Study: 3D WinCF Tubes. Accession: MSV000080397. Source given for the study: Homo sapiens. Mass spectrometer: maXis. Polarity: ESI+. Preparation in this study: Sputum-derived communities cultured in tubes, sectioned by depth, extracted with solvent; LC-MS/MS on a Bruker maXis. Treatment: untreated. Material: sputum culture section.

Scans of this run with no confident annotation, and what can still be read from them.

{"spectrumId": "F1", "precursor": 806.5653, "retentionTimeS": 479, "ms2": [[184.0722,100],[146.9824,17,"C4H4O4P+"],[185.0726,13],[178.0462,9],[97.1020,9,"C7H13+"],[120.0805,9,"C8H10N+"],[125.9984,7],[604.5323,7],[301.1415,7],[525.3458,6]]}
Call: Likely the lipid PC 38:6 (C46H80NO8P, [M+H]+).

{"spectrumId": "F2", "precursor": 780.5485, "retentionTimeS": 481, "ms2": [[184.0734,100],[721.4763,21,"C41H70O8P+ loss of C3H9N"],[146.9815,21],[589.5215,20],[780.5547,19,"C44H79NO8P+ (precursor)"],[86.0948,16,"C5H12N+"],[185.0773,13],[724.4838,11,"C40H71NO8P+ loss of C4H8"],[577.5201,11],[387.2927,10]]}
Call: Ion C44H79NO8P+, likely [M+H]+ of C44H78NO8P; structure open. Class: Glycerophospholipids.

{"spectrumId": "F3", "precursor": 776.5735, "retentionTimeS": 485, "ms2": [[184.0746,100],[589.5125,36,"C38H69O4+"],[185.0797,19],[721.4702,19],[104.1096,17],[590.5274,15],[146.9799,15],[325.2672,14],[758.5755,12],[93.0683,12,"C7H9+"]]}
Call: Tentative composition C42H83NO9P+. A better scan would help confirm this.

{"spectrumId": "F4", "precursor": 846.6160, "retentionTimeS": 486, "ms2": [[184.0732,100],[662.6082,45,"C42H80NO4+"],[661.6036,27],[762.5080,18],[146.9871,17],[197.1340,16],[195.0019,16],[191.1569,15],[542.5240,15],[274.7727,14]]}
Call: Tentatively the lipid PS 40:1 (C46H88NO10P, [M+H]+). A better scan would help confirm this.

{"spectrumId": "F5", "precursor": 260.1647, "retentionTimeS": 490, "ms2": [[175.0630,100],[260.1642,52,"C16H22NO2+ (precursor)"],[146.0587,42,"C9H8NO+"],[147.0665,40],[188.0711,18,"C11H10NO2+ loss of C5H12"],[176.0648,17],[92.0528,12],[187.0676,12],[200.0701,12],[186.0874,11]]}
Call: [M+H]+ of C16H21NO2; probably 2-heptyl-3-hydroxy-4(1H)-Quinolone, CCCCCCCc1nc2ccccc2c(O)c1O or a near isomer. Class: Quinolines and derivatives. A better scan would help confirm this.
Structure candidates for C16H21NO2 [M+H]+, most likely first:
2-heptyl-3-hydroxy-4(1H)-Quinolone, CCCCCCCc1nc2ccccc2c(O)c1O: 0.35
not listed: 0.65

{"spectrumId": "F6", "precursor": 637.3067, "retentionTimeS": 518, "ms2": [[581.2433,100,"C29H43O8P2+ loss of C4H8"],[393.0874,54,"C15H23O8P2+"],[337.0241,50],[582.2457,34],[525.1857,27],[637.3040,23,"C33H51O8P2+ (precursor)"],[147.1169,23,"C11H15+"],[394.0870,19],[583.2487,17],[469.1133,16,"C21H27O8P2+"]]}
Call: Tentative composition C33H51O8P2+.
Structure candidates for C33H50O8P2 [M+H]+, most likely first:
CC(C)(C)c1ccc(OP2(=O)OCC3(CO2)COP(=O)(Oc2ccc(C(C)(C)C)cc2C(C)(C)C)OC3)c(C(C)(C)C)c1: 0.47
not listed: 0.53

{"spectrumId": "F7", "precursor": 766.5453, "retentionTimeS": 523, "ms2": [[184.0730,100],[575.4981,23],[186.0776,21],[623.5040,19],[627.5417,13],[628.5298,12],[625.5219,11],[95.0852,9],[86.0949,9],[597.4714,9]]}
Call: Neutral losses: C2H8NO4P to 625.5219. Fragments with one fitting formula: 95.0852 C7H11+, 86.0949 C5H12N+. Formula: undetermined. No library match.

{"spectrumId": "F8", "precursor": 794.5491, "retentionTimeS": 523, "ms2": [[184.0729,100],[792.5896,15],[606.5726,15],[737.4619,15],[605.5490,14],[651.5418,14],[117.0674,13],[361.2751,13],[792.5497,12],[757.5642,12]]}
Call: Formula: undetermined. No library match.

{"spectrumId": "F9", "precursor": 846.6229, "retentionTimeS": 529, "ms2": [[184.0733,100],[662.6136,25,"C39H85NO4P+"],[397.3557,18],[661.6115,15,"C43H81O4+"],[571.4752,12],[825.7008,12],[803.0105,11],[589.5102,11],[373.2636,9],[289.1959,9,"C22H25+"]]}
Call: Ion C46H89NO10P+, likely [M+H]+ of C46H88NO10P; structure open. Class: Glycerophospholipids.

{"spectrumId": "F10", "precursor": 804.5484, "retentionTimeS": 530, "ms2": [[184.0736,100],[146.9791,15],[621.4877,12],[804.5552,9,"C46H79NO8P+ (precursor)"],[661.6046,8],[340.3050,8],[185.0779,7],[802.5372,6],[86.1060,5],[747.4894,5,"C43H72O8P+ loss of C3H7N"]]}
Call: Likely the lipid PC 38:7 (C46H78NO8P, [M+H]+).

{"spectrumId": "F11", "precursor": 740.5201, "retentionTimeS": 541, "ms2": [[184.0735,100],[164.0088,59,"C4H7NO4P+"],[603.5357,47,"C39H71O4+"],[682.4706,35],[599.4977,33,"C39H67O4+"],[186.0764,32],[577.5165,23,"C37H69O4+"],[120.9637,22],[601.5171,18,"C39H69O4+"],[697.4736,17,"C39H70O8P+ loss of C2H5N"]]}
Call: Tentative composition C41H75NO8P+. Class: Glycerophospholipids.

{"spectrumId": "F12", "precursor": 824.5726, "retentionTimeS": 547, "ms2": [[184.0748,100],[756.5514,28,"C42H79NO8P+ loss of C4H4O"],[641.5097,26],[305.9763,22],[757.5334,22,"C42H78O9P+ loss of C4H5N"],[762.4995,18,"C43H73NO8P+ loss of C3H10O"],[91.0541,17,"C7H7+"],[765.5040,17,"C43H74O9P+ loss of C3H9N"],[551.5056,17],[762.5320,16]]}
Call: Tentatively the lipid PC 38:5;O (C46H82NO9P, [M+H]+). A better scan would help confirm this.

{"spectrumId": "F13", "precursor": 746.5644, "retentionTimeS": 552, "ms2": [[184.0730,100],[603.5316,76,"C39H71O4+"],[604.5347,33],[385.2357,22],[185.0745,19],[265.2454,13],[602.5299,11],[95.0852,10,"C7H11+"],[576.5056,10,"C33H71NO4P+"],[559.5017,9,"C37H67O3+"]]}
Call: Tentative composition C41H81NO8P+. Class: Glycerophospholipids.

{"spectrumId": "F14", "precursor": 768.5878, "retentionTimeS": 561, "ms2": [[184.0732,100],[623.5015,55],[625.5139,24],[624.5033,21],[146.9832,14,"C4H4O4P+"],[353.2610,13],[313.2721,11,"C19H37O3+"],[697.4839,11],[194.9959,11],[573.4788,11]]}
Call: Tentative composition C44H83NO7P+. Class: Glycerophospholipids.

{"spectrumId": "F15", "precursor": 596.3914, "retentionTimeS": 562, "ms2": [[411.3841,100,"C26H51O3+"],[310.3115,51,"C20H40NO+"],[173.0204,23,"C3H10O6P+"],[311.3180,22],[184.0746,21],[424.3850,21],[412.3854,18],[97.1021,14,"C7H13+"],[98.9844,14,"H4O4P+"],[123.0924,14]]}
Call: Tentatively the lipid PS O-23:0 (C29H58NO9P, [M+H]+).

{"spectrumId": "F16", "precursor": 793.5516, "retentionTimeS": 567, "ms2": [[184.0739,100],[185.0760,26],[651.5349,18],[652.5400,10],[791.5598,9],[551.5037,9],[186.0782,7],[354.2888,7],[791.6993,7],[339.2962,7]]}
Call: Tentative composition C45H79NO8P+. The selected precursor is its M+1 isotope peak.

{"spectrumId": "F17", "precursor": 802.5941, "retentionTimeS": 574, "ms2": [[184.0737,100],[401.3413,23,"C27H45O2+"],[401.2217,14],[185.0788,13],[423.3192,10],[784.5912,8],[746.4879,8],[800.5813,7],[402.3474,6],[186.0767,6]]}
Call: Ion C44H85NO9P+, likely [M+H]+ of C44H84NO9P; structure open. Class: Glycerophospholipids.

{"spectrumId": "F18", "precursor": 822.5604, "retentionTimeS": 579, "ms2": [[184.0715,100],[822.5569,60,"C46H81NO9P+ (precursor)"],[305.9813,59],[423.3220,32],[639.4943,26],[641.5013,22],[640.4972,19],[756.5533,18,"C42H79NO8P+ loss of C4H2O"],[765.5015,17,"C43H74O9P+ loss of C3H7N"],[185.0782,17]]}
Call: Tentatively the lipid PC 38:6;O (C46H80NO9P, [M+H]+). A better scan would help confirm this.

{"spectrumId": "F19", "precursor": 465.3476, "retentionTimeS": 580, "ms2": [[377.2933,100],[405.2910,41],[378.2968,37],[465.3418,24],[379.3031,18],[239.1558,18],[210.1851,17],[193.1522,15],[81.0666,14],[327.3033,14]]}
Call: Formula: undetermined. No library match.

{"spectrumId": "F20", "precursor": 622.6134, "retentionTimeS": 595, "ms2": [[264.2684,100,"C18H34N+"],[265.2721,33],[282.2819,18],[604.5950,16],[109.0979,13],[188.8114,12],[266.2849,11,"C18H36N+"],[340.3598,11],[282.3067,10],[258.2210,10,"C18H28N+"]]}
Call: Ion C40H80NO3+, likely [M+H]+ of C40H79NO3; structure open. Class: Sphingolipids.

{"spectrumId": "F21", "precursor": 810.5942, "retentionTimeS": 597, "ms2": [[184.0717,100],[625.5228,15],[264.2726,12],[725.5689,12],[634.6099,11,"C41H80NO3+"],[624.4984,11,"C33H71NO7P+"],[808.5863,10],[616.5981,10,"C41H78NO2+"],[374.2697,10,"C23H36NO3+"],[757.5585,10]]}
Call: Likely the lipid PC 38:4 (C46H84NO8P, [M+H]+).

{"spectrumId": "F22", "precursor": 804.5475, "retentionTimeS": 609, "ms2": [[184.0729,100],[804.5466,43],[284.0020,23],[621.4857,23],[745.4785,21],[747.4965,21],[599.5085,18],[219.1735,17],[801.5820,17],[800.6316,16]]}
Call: Tentative composition C46H79NO8P+. A better scan would help confirm this.

{"spectrumId": "F23", "precursor": 800.5771, "retentionTimeS": 609, "ms2": [[184.0724,100],[800.5766,24,"C44H83NO9P+ (precursor)"],[219.1745,16,"C15H23O+"],[283.9986,14],[613.4802,12,"C32H70O8P+"],[265.9852,11],[542.5056,11],[640.6221,11],[782.5833,11],[621.4963,11]]}
Call: Tentatively the lipid PC 36:3;O (C44H82NO9P, [M+H]+).

{"spectrumId": "F24", "precursor": 692.5237, "retentionTimeS": 612, "ms2": [[549.4868,100,"C35H65O4+"],[551.5051,83,"C35H67O4+"],[552.5121,32],[184.0764,27],[550.4899,25],[689.5057,23],[282.2779,20,"C18H36NO+"],[95.0844,19,"C7H11+"],[81.0666,18],[553.5231,16]]}
Call: Tentative composition C37H75NO8P+. Class: Glycerophospholipids.

{"spectrumId": "F25", "precursor": 421.2849, "retentionTimeS": 615, "ms2": [[251.0813,100,"C15H11N2O2+"],[252.0862,38],[309.1602,14,"C19H21N2O2+"],[350.1948,13],[239.0812,11,"C14H11N2O2+"],[351.2061,9,"C22H27N2O2+ loss of C5H10"],[421.2880,8,"C27H37N2O2+ (precursor)"],[224.0690,8,"C14H10NO2+"],[253.0873,8],[223.0831,7]]}
Call: Ion C27H37N2O2+, likely [M+H]+ of C27H36N2O2; structure open. Class: Anthracenes.
Structure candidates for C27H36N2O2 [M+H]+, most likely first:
1-(2-ethylhexylamino)-4-(pentylamino)anthracene-9,10-dione, CCCCCNc1ccc(NCC(CC)CCCC)c2c1C(=O)c1ccccc1C2=O: 0.37
CCCCC(CC)CNc1ccc(NCCC(C)C)c2c1C(=O)c1ccccc1C2=O: 0.12
not listed: 0.51

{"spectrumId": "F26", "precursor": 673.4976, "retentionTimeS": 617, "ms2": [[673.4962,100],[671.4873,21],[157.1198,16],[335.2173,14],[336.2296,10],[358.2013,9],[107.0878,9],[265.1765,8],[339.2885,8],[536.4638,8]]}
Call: Tentative composition C39H70NaO7+. Another ion of the same compound would help confirm this.

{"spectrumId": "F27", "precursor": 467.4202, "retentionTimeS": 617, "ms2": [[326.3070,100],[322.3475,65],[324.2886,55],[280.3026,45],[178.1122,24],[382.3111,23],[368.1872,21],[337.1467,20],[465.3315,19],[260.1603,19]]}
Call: Tentative composition C28H55N2O3+.

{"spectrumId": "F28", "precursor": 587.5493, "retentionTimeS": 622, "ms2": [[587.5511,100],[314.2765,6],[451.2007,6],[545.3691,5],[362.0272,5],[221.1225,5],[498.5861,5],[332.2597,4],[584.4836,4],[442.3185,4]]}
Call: Tentative composition C36H72N2NaO2+. Another ion of the same compound would help confirm this.

{"spectrumId": "F29", "precursor": 862.6251, "retentionTimeS": 622, "ms2": [[264.2688,100,"C18H34N+"],[520.5113,80,"C34H66NO2+"],[521.5134,42],[845.6109,23],[265.2737,23],[502.5011,22],[844.6052,21,"C46H86NO12+ loss of H2O"],[503.4978,14],[282.2845,14],[86.0985,14]]}
Call: Ion C46H88NO13+, likely [M+H]+ of C46H87NO13; structure open. Class: Sphingolipids.

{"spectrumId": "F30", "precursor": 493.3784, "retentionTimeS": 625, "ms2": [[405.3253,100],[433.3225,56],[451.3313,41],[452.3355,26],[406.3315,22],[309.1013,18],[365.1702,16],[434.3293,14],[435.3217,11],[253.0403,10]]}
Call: Neutral losses: C3H6 to 451.3313. Candidate ion formulas, none certain: C32H49N2O2+ (64% of fragment height). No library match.
